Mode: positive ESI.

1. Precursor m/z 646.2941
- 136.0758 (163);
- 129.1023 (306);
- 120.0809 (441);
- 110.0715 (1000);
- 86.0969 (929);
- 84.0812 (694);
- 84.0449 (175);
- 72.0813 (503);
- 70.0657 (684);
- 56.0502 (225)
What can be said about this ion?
Low-mass fragments fit 120.0809 C8H10N+, 110.0715 C5H8N3+, 86.0969 C5H12N+, 84.0812 C5H10N+, 84.0449 C4H6NO+, 72.0813 C4H10N+, 70.0657 C4H8N+, 56.0502 C3H6N+. Retention time: 2.4 min.

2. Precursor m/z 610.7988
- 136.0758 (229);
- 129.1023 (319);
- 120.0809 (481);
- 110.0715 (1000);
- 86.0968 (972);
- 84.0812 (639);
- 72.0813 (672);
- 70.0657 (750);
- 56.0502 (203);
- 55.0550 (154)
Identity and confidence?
Low-mass fragments fit 120.0809 C8H10N+, 110.0715 C5H8N3+, 86.0968 C5H12N+, 84.0812 C5H10N+, 72.0813 C4H10N+, 70.0657 C4H8N+, 56.0502 C3H6N+, 55.0550 C4H7+. Retention time: 2.4 min.

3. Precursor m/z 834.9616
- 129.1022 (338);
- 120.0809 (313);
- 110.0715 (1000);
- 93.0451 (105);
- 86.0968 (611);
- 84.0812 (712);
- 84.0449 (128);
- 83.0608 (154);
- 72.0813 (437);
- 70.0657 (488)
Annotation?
Low-mass fragments fit 120.0809 C8H10N+, 110.0715 C5H8N3+, 93.0451 C5H5N2+, 86.0968 C5H12N+, 84.0812 C5H10N+, 84.0449 C4H6NO+, 83.0608 C4H7N2+, 72.0813 C4H10N+, 70.0657 C4H8N+. Retention time: 2.5 min.

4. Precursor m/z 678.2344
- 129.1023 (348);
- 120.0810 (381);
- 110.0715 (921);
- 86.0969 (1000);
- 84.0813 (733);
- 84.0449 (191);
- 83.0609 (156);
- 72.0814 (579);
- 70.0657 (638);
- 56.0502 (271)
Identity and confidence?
Low-mass fragments fit 120.0810 C8H10N+, 110.0715 C5H8N3+, 86.0969 C5H12N+, 84.0813 C5H10N+, 84.0449 C4H6NO+, 83.0609 C4H7N2+, 72.0814 C4H10N+, 70.0657 C4H8N+, 56.0502 C3H6N+. Retention time: 2.5 min.

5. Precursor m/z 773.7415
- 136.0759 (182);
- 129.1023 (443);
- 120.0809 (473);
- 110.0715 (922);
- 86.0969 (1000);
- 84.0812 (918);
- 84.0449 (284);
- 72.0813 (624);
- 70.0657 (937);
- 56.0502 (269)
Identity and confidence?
Low-mass fragments fit 120.0809 C8H10N+, 110.0715 C5H8N3+, 86.0969 C5H12N+, 84.0812 C5H10N+, 84.0449 C4H6NO+, 72.0813 C4H10N+, 70.0657 C4H8N+, 56.0502 C3H6N+. Retention time: 2.6 min.

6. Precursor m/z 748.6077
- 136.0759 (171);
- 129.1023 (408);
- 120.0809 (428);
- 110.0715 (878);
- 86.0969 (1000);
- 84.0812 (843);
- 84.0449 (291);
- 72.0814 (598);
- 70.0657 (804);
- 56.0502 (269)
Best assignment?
Low-mass fragments fit 120.0809 C8H10N+, 110.0715 C5H8N3+, 86.0969 C5H12N+, 84.0812 C5H10N+, 84.0449 C4H6NO+, 72.0814 C4H10N+, 70.0657 C4H8N+, 56.0502 C3H6N+. Retention time: 2.6 min.

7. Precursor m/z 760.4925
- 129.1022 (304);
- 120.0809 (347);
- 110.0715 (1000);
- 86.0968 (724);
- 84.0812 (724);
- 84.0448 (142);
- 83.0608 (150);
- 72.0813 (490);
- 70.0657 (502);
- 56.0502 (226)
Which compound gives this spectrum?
Low-mass fragments fit 120.0809 C8H10N+, 110.0715 C5H8N3+, 86.0968 C5H12N+, 84.0812 C5H10N+, 84.0448 C4H6NO+, 83.0608 C4H7N2+, 72.0813 C4H10N+, 70.0657 C4H8N+, 56.0502 C3H6N+. Retention time: 2.5 min.

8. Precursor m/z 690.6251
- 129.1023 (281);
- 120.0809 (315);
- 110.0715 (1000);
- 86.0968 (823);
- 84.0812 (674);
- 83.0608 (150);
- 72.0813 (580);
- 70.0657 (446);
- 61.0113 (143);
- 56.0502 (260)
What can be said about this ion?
Low-mass fragments fit 120.0809 C8H10N+, 110.0715 C5H8N3+, 86.0968 C5H12N+, 84.0812 C5H10N+, 83.0608 C4H7N2+, 72.0813 C4H10N+, 70.0657 C4H8N+, 56.0502 C3H6N+. Retention time: 2.5 min.

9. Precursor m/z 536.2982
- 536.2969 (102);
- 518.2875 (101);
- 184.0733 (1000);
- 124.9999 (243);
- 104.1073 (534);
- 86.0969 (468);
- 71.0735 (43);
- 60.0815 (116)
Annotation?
Candidate ion formulas, none certain: C25H47NO9P+ (score 0.85, explains 93%); C30H43NNaO6+ (score 0.12, explains 93%). The first would be C25H46NO9P as [M+H]+. If C25H47NO9P+: assigned ions: 518.2875 C25H45NO8P+, 184.0733 C5H15NO4P+, 124.9999 C2H6O4P+, 104.1073 C5H14NO+, 86.0969 C5H12N+, 60.0815 C3H10N+. Retention time: 2.6 min.

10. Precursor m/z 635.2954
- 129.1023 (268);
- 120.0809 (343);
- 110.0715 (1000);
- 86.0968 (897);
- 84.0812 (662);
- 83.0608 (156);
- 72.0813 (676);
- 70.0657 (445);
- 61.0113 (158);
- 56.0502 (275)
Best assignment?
Low-mass fragments fit 120.0809 C8H10N+, 110.0715 C5H8N3+, 86.0968 C5H12N+, 84.0812 C5H10N+, 83.0608 C4H7N2+, 72.0813 C4H10N+, 70.0657 C4H8N+, 56.0502 C3H6N+. Retention time: 2.5 min.

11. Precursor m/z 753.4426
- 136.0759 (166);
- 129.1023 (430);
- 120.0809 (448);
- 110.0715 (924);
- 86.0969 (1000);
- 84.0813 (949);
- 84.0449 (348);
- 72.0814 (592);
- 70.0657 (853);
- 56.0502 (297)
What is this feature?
Low-mass fragments fit 120.0809 C8H10N+, 110.0715 C5H8N3+, 86.0969 C5H12N+, 84.0813 C5H10N+, 84.0449 C4H6NO+, 72.0814 C4H10N+, 70.0657 C4H8N+, 56.0502 C3H6N+. Retention time: 2.5 min.

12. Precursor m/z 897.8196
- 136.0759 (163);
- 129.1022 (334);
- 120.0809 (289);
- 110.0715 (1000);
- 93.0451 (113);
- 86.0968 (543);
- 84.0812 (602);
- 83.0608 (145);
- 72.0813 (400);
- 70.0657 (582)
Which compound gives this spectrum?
Low-mass fragments fit 120.0809 C8H10N+, 110.0715 C5H8N3+, 93.0451 C5H5N2+, 86.0968 C5H12N+, 84.0812 C5H10N+, 83.0608 C4H7N2+, 72.0813 C4H10N+, 70.0657 C4H8N+. Retention time: 2.4 min.

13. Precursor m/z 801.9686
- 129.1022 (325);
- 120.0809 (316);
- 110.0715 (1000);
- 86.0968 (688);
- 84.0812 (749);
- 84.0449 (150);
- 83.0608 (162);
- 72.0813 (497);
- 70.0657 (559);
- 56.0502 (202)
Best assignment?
Low-mass fragments fit 120.0809 C8H10N+, 110.0715 C5H8N3+, 86.0968 C5H12N+, 84.0812 C5H10N+, 84.0449 C4H6NO+, 83.0608 C4H7N2+, 72.0813 C4H10N+, 70.0657 C4H8N+, 56.0502 C3H6N+. Retention time: 2.5 min.

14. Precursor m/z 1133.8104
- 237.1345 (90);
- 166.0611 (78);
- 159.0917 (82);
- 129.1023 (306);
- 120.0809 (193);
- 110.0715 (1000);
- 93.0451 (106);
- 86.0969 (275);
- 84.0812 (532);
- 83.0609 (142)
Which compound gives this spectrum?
Low-mass fragments fit 159.0917 C10H11N2+, 120.0809 C8H10N+, 110.0715 C5H8N3+, 93.0451 C5H5N2+, 86.0969 C5H12N+, 84.0812 C5H10N+, 83.0609 C4H7N2+. Retention time: 2.5 min.

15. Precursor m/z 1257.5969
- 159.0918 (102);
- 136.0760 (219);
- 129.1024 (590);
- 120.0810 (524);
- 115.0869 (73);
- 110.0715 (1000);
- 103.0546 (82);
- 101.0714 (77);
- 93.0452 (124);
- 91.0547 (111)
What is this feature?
Low-mass fragments fit 159.0918 C10H11N2+, 120.0810 C8H10N+, 115.0869 C5H11N2O+, 110.0715 C5H8N3+, 103.0546 C8H7+, 101.0714 C4H9N2O+, 93.0452 C5H5N2+, 91.0547 C7H7+. Retention time: 2.5 min.

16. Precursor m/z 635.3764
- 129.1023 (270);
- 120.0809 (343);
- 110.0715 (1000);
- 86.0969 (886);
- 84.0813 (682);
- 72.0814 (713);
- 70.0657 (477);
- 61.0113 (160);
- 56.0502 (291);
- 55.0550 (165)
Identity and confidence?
Low-mass fragments fit 120.0809 C8H10N+, 110.0715 C5H8N3+, 86.0969 C5H12N+, 84.0813 C5H10N+, 72.0814 C4H10N+, 70.0657 C4H8N+, 56.0502 C3H6N+, 55.0550 C4H7+. Retention time: 2.5 min.

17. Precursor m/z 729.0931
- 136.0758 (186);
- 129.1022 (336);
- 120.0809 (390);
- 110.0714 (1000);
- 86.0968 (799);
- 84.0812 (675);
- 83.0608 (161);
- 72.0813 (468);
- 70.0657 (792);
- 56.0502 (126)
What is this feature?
Low-mass fragments fit 120.0809 C8H10N+, 110.0714 C5H8N3+, 86.0968 C5H12N+, 84.0812 C5H10N+, 83.0608 C4H7N2+, 72.0813 C4H10N+, 70.0657 C4H8N+, 56.0502 C3H6N+. Retention time: 2.4 min.

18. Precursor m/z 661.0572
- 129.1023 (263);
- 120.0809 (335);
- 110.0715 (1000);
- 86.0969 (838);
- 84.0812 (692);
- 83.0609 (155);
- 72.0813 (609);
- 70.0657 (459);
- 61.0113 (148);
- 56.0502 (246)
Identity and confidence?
Low-mass fragments fit 120.0809 C8H10N+, 110.0715 C5H8N3+, 86.0969 C5H12N+, 84.0812 C5H10N+, 83.0609 C4H7N2+, 72.0813 C4H10N+, 70.0657 C4H8N+, 56.0502 C3H6N+. Retention time: 2.5 min.

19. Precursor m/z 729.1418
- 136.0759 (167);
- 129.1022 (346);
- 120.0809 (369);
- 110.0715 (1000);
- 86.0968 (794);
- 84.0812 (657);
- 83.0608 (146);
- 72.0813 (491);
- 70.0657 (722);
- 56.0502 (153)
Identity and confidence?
Low-mass fragments fit 120.0809 C8H10N+, 110.0715 C5H8N3+, 86.0968 C5H12N+, 84.0812 C5H10N+, 83.0608 C4H7N2+, 72.0813 C4H10N+, 70.0657 C4H8N+, 56.0502 C3H6N+. Candidate ion formulas, none certain: C20H33N4O25+ (score 0.32, explains 97%). Retention time: 2.4 min.

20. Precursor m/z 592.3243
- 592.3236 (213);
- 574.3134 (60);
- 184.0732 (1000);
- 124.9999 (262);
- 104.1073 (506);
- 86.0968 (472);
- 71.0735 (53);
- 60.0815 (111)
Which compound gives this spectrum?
[M+H]+ of C28H50NO10P; a weak lead is 2-(prostaglandin H2)-glycero-3-phosphocholine, CCCCCC(O)C=CC1C2CC(OO2)C1CC=CCCCC(=O)OC(CO)COP(=O)([O-])OCC[N+](C)(C)C or something close to it. Likely class: Fatty Acyls. Retention time: 2.5 min.
Peak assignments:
- m/z 60.0815 C3H10N+
- m/z 86.0968 C5H12N+
- m/z 104.1073 C5H14NO+
- m/z 124.9999 C2H6O4P+
- m/z 184.0732 C5H15NO4P+
- m/z 574.3134 C28H49NO9P+
- m/z 592.3236 precursor
Possible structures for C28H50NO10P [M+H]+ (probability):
- 0.16 2-(prostaglandin H2)-glycero-3-phosphocholine, CCCCCC(O)C=CC1C2CC(OO2)C1CC=CCCCC(=O)OC(CO)COP(=O)([O-])OCC[N+](C)(C)C
- 0.12 2-(prostaglandin E2)-glycero-3-phosphocholine, CCCCCC(O)C=CC1C(O)CC(=O)C1CC=CCCCC(=O)OC(CO)COP(=O)([O-])OCC[N+](C)(C)C
- 0.72 none of these

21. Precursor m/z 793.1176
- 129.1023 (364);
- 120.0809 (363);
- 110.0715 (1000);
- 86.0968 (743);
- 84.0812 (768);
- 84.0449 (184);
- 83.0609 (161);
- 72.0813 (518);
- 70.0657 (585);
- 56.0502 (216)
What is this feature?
Low-mass fragments fit 120.0809 C8H10N+, 110.0715 C5H8N3+, 86.0968 C5H12N+, 84.0812 C5H10N+, 84.0449 C4H6NO+, 83.0609 C4H7N2+, 72.0813 C4H10N+, 70.0657 C4H8N+, 56.0502 C3H6N+. Retention time: 2.5 min.

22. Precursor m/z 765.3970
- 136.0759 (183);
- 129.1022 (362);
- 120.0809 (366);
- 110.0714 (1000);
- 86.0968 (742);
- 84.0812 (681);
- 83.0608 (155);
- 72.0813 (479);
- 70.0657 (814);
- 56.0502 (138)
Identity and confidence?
Low-mass fragments fit 120.0809 C8H10N+, 110.0714 C5H8N3+, 86.0968 C5H12N+, 84.0812 C5H10N+, 83.0608 C4H7N2+, 72.0813 C4H10N+, 70.0657 C4H8N+, 56.0502 C3H6N+. Retention time: 2.4 min.

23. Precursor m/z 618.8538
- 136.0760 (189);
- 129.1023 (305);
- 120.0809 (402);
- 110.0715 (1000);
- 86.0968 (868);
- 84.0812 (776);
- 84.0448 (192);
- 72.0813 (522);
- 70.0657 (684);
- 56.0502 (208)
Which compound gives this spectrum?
Low-mass fragments fit 120.0809 C8H10N+, 110.0715 C5H8N3+, 86.0968 C5H12N+, 84.0812 C5H10N+, 84.0448 C4H6NO+, 72.0813 C4H10N+, 70.0657 C4H8N+, 56.0502 C3H6N+. Retention time: 2.4 min.

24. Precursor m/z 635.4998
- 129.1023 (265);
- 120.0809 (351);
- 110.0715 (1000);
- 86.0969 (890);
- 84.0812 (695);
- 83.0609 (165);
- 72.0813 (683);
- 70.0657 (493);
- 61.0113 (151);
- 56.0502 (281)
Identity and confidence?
Low-mass fragments fit 120.0809 C8H10N+, 110.0715 C5H8N3+, 86.0969 C5H12N+, 84.0812 C5H10N+, 83.0609 C4H7N2+, 72.0813 C4H10N+, 70.0657 C4H8N+, 56.0502 C3H6N+. Retention time: 2.5 min.

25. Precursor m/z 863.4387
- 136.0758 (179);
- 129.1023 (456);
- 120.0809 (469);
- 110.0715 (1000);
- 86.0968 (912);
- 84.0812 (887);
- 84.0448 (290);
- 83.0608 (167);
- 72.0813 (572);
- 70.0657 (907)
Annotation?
Low-mass fragments fit 120.0809 C8H10N+, 110.0715 C5H8N3+, 86.0968 C5H12N+, 84.0812 C5H10N+, 84.0448 C4H6NO+, 83.0608 C4H7N2+, 72.0813 C4H10N+, 70.0657 C4H8N+. Retention time: 2.5 min.

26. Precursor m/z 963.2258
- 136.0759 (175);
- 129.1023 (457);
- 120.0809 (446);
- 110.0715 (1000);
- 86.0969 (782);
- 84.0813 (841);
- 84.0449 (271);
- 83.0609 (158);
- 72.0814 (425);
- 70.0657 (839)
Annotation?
Low-mass fragments fit 120.0809 C8H10N+, 110.0715 C5H8N3+, 86.0969 C5H12N+, 84.0813 C5H10N+, 84.0449 C4H6NO+, 83.0609 C4H7N2+, 72.0814 C4H10N+, 70.0657 C4H8N+. Retention time: 2.5 min.

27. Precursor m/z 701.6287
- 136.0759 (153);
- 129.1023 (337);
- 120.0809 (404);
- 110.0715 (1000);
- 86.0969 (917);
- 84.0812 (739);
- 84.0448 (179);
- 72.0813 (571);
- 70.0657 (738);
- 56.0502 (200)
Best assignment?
Low-mass fragments fit 120.0809 C8H10N+, 110.0715 C5H8N3+, 86.0969 C5H12N+, 84.0812 C5H10N+, 84.0448 C4H6NO+, 72.0813 C4H10N+, 70.0657 C4H8N+, 56.0502 C3H6N+. Candidate ion formulas, none certain: C43H81N4O3+ (score 0.08, explains 94%). Retention time: 2.5 min.

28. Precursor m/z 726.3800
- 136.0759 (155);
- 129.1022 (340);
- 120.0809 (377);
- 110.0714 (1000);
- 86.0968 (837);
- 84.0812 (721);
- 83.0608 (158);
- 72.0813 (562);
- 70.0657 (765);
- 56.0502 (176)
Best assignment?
Low-mass fragments fit 120.0809 C8H10N+, 110.0714 C5H8N3+, 86.0968 C5H12N+, 84.0812 C5H10N+, 83.0608 C4H7N2+, 72.0813 C4H10N+, 70.0657 C4H8N+, 56.0502 C3H6N+. Retention time: 2.5 min.

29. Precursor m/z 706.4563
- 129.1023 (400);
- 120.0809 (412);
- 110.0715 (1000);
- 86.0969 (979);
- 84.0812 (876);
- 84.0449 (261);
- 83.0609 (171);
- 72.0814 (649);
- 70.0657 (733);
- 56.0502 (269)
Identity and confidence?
Low-mass fragments fit 120.0809 C8H10N+, 110.0715 C5H8N3+, 86.0969 C5H12N+, 84.0812 C5H10N+, 84.0449 C4H6NO+, 83.0609 C4H7N2+, 72.0814 C4H10N+, 70.0657 C4H8N+, 56.0502 C3H6N+. Retention time: 2.6 min.

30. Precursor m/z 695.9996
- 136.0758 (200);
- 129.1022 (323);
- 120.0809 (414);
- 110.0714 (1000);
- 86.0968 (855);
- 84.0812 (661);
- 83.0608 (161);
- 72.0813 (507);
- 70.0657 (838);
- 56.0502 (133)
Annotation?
Low-mass fragments fit 120.0809 C8H10N+, 110.0714 C5H8N3+, 86.0968 C5H12N+, 84.0812 C5H10N+, 83.0608 C4H7N2+, 72.0813 C4H10N+, 70.0657 C4H8N+, 56.0502 C3H6N+. Retention time: 2.4 min.

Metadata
Organism: Golden Syrian hamster
Mass spectrometer: Q Exactive Plus
Study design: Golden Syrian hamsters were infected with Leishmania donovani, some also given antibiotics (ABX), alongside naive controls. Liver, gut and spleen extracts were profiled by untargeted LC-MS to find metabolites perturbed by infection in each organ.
Health: infected with Leishmania donovani
Material: spleen
Treatment: antibiotics
Method: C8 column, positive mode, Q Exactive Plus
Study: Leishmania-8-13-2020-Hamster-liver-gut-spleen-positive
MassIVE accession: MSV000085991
